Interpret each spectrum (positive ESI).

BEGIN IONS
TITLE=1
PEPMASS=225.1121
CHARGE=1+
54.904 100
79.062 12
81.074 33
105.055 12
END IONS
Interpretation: The ion is C12H17O4+. A better scan would help confirm this. Some main peaks are unassigned, so the spectrum may be mixed. RT = 3.6 min

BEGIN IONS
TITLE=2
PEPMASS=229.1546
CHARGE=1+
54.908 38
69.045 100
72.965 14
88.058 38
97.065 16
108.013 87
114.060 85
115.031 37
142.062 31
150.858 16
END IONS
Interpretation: Tentative composition C11H21N2O3+. A better scan would help confirm this. RT = 3.6 min

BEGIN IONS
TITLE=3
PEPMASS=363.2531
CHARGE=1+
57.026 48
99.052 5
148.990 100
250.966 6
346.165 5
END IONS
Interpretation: Tentative composition C22H35O4+. A better scan would help confirm this. Some main peaks are unassigned, so the spectrum may be mixed. RT = 3.6 min

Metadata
Sample origin: Homo sapiens
Instrument: Orbitrap Eclipse
Preparation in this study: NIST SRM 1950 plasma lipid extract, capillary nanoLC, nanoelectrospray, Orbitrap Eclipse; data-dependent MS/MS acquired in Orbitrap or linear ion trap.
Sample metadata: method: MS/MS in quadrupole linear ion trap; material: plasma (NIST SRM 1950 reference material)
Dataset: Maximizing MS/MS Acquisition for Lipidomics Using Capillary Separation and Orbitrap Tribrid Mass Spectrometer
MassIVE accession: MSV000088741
